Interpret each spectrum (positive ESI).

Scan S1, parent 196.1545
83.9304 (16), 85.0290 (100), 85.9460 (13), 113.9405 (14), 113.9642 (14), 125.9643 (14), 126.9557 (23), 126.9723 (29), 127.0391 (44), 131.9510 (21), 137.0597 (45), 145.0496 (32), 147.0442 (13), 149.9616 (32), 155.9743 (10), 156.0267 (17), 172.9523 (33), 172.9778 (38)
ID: Unknown. RT 0.4 min.

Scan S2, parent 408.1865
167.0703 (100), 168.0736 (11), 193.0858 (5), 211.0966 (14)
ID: [M+NH4]+ of C17H26O10; a weak lead is COc1cc(CC(O)CO)cc(OC)c1OC1OC(CO)C(O)C(O)C1O or something close to it. RT 0.4 min.
Possible structures for C17H26O10 [M+NH4]+ (probability): COc1cc(CC(O)CO)cc(OC)c1OC1OC(CO)C(O)C(O)C1O 0.52 | Todatriol glucoside, COc1cc(CC(O)COC2OC(CO)C(O)C(O)C2O)cc(O)c1OC 0.10 | COc1cc(CC(O)COC2OC(CO)C(O)C(O)C2O)cc(OC)c1O 0.06 | other 0.32
Annotated peaks: m/z 211.0966 C11H15O4+ | m/z 193.0858 C11H13O3+ | m/z 167.0703 C9H11O3+

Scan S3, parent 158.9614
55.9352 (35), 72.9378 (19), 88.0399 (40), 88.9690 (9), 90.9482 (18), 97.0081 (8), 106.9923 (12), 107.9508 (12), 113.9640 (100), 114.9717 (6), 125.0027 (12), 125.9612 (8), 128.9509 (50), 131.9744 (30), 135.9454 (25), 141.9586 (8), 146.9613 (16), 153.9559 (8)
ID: Likely inorganic or metal-containing ion. RT 0.4 min.

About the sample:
Sample origin: Homo sapiens
MS platform: Q Exactive
Study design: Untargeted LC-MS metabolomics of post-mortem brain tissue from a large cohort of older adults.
This injection: material: brain tissue
Title: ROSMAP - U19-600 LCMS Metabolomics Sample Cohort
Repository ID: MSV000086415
